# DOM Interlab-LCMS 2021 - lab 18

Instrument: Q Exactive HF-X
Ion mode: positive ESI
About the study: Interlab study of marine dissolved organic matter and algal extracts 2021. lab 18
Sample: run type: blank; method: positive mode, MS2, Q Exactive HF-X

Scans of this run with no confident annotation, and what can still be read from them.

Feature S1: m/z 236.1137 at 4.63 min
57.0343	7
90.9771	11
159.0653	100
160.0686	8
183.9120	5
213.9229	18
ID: [M+NH4]+ of C9H14O6; a weak lead is triacetin, CC(=O)OCC(COC(C)=O)OC(C)=O or something close to it. Estimated probability 0.66.
Peak assignments: 57.0343: C3H5O+ (C6H13NO5 lost); 159.0653: C7H11O4+ (C2H7NO2 lost)
Candidates for C9H14O6 [M+NH4]+, with the chance of each: triacetin, CC(=O)OCC(COC(C)=O)OC(C)=O, p=0.46; something else, p=0.54

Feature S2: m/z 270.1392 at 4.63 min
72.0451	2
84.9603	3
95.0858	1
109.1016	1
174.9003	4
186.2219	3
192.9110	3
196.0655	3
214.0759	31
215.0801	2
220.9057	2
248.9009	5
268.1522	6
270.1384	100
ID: Mass differences fit C4H8 to 214.0759. Small ions: 72.0451 C3H6NO+.

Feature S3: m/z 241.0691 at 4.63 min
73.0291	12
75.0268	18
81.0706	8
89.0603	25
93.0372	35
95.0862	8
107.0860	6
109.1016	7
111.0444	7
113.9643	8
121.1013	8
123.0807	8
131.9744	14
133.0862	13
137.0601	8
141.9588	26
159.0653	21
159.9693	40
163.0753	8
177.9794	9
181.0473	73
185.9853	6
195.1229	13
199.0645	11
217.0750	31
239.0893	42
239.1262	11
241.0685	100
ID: [M+Na]+ of C9H14O6; a weak lead is triacetin, CC(=O)OCC(COC(C)=O)OC(C)=O or something close to it.

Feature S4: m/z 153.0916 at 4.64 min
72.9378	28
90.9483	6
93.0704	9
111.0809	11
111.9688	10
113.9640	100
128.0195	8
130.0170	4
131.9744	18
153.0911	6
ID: Ion C9H13O2+, likely [M+H]+ of C9H12O2; structure open. Some main peaks are unassigned, so the spectrum may be mixed.

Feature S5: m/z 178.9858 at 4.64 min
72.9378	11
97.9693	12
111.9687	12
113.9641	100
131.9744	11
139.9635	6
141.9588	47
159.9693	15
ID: Reads as inorganic or metal-containing ion. Estimated probability 0.80.

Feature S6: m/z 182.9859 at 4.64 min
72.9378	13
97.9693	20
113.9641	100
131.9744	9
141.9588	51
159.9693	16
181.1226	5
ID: Reads as inorganic or metal-containing ion. Estimated probability 0.80.

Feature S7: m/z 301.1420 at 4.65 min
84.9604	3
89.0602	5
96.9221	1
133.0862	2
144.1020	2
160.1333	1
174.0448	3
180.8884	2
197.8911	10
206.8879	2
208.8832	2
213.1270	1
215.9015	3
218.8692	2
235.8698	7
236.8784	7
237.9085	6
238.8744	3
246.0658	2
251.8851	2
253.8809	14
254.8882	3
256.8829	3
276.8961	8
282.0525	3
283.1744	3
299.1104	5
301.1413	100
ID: Tentative composition C16H22NaO4+. The call may need more than this one scan.

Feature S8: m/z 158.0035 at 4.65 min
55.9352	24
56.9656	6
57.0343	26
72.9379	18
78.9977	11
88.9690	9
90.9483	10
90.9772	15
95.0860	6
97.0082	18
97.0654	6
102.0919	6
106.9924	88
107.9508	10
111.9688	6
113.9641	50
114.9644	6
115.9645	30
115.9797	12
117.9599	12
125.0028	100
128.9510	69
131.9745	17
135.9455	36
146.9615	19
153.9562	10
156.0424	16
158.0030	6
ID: Reads as inorganic or metal-containing ion. Estimated probability 0.80.

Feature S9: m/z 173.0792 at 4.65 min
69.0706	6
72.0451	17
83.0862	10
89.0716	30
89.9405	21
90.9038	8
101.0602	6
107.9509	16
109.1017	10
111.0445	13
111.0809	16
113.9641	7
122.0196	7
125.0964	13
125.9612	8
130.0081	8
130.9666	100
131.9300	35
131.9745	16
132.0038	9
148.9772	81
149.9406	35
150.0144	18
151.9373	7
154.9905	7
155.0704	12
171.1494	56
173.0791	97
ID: Tentative composition C6H14NaO4+. The call may need more than this one scan. Some main peaks are unassigned, so the spectrum may be mixed.

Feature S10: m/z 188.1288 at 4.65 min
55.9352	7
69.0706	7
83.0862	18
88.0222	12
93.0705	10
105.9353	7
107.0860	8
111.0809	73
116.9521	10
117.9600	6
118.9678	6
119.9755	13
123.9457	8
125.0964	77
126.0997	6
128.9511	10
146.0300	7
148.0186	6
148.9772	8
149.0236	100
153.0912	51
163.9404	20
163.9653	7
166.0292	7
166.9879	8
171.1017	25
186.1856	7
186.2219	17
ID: Ion C9H18NO3+, likely [M+NH4]+ of C9H14O3; structure open. Estimated probability 0.99.
Peak assignments: 69.0706: C5H9+ (C4H9NO3 lost); 83.0862: C6H11+ (C3H7NO3 lost); 93.0705: C7H9+ (C2H9NO3 lost); 107.0860: C8H11+ (CH7NO3 lost); 111.0809: C7H11O+ (C2H7NO2 lost); 125.0964: C8H13O+ (CH5NO2 lost); 153.0912: C9H13O2+ (H2O + NH3 lost); 171.1017: C9H15O3+ (NH3 lost)

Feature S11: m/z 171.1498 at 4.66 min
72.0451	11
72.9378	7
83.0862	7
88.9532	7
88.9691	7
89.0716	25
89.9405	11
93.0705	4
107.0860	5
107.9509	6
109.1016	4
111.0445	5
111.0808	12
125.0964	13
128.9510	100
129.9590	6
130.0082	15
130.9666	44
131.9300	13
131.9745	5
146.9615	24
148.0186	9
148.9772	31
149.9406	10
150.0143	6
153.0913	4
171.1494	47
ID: Tentative composition C9H19N2O+. The call may need more than this one scan. Some main peaks are unassigned, so the spectrum may be mixed.

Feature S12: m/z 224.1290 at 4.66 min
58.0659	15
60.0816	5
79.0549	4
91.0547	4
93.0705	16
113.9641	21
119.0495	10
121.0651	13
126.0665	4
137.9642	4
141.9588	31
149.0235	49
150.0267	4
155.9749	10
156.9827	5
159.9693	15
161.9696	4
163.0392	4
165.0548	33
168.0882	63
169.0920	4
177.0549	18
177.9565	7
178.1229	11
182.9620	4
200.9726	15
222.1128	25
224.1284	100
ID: Tentative composition C12H18NO3+. This ion alone may not settle the call.

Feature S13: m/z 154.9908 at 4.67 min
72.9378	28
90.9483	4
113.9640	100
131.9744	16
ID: Reads as inorganic or metal-containing ion. Estimated probability 0.80.

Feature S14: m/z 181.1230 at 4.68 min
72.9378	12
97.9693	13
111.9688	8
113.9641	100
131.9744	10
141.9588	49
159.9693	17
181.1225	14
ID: Reads as inorganic or metal-containing ion. Estimated probability 0.80.

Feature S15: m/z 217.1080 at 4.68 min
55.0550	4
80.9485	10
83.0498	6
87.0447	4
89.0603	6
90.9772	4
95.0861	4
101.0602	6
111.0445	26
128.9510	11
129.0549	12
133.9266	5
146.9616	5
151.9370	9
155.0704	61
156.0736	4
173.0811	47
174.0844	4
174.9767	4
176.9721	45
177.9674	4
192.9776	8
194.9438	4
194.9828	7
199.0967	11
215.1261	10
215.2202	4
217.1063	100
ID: Mass differences fit H2O to 199.0967. Small ions: 129.0549 C6H9O3+, 111.0445 C6H7O2+, 101.0602 C5H9O2+, 95.0861 C7H11+, 89.0603 C4H9O2+, 87.0447 C4H7O2+, 83.0498 C5H7O+, 55.0550 C4H7+.

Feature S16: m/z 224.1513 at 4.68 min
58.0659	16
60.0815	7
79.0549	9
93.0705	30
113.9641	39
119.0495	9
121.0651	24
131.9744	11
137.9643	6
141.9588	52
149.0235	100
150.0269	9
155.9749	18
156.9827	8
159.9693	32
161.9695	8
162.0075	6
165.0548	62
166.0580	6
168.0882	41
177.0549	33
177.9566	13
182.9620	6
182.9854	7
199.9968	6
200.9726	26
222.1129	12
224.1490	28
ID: The ion is C10H18N5O+. A better scan would help confirm this. Some main peaks are unassigned, so the spectrum may be mixed.

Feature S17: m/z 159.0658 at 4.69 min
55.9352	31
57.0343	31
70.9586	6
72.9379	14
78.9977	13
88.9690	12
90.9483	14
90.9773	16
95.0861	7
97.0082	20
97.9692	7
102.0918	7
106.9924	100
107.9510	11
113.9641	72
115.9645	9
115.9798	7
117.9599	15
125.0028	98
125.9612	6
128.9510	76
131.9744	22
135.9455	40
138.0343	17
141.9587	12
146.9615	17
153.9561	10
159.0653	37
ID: The ion is C7H11O4+. Possibly formed in the source. Some main peaks are unassigned, so the spectrum may be mixed.

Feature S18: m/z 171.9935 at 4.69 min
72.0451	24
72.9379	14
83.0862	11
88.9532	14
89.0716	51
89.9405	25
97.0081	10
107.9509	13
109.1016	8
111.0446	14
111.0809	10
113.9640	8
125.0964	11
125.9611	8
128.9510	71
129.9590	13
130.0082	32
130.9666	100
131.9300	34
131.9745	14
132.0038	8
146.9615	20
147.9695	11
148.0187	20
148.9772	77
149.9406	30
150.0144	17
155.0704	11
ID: Reads as iron adduct ion (FeC4H8N2O2+). Estimated probability 0.95.

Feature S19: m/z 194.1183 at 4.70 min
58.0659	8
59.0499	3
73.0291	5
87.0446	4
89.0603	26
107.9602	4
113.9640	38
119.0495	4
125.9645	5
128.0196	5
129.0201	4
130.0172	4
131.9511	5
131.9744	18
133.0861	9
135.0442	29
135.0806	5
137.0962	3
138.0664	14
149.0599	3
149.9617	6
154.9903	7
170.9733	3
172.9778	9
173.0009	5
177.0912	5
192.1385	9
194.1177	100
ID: Ion C11H16NO2+, likely [M+H]+ of C11H15NO2; structure open.
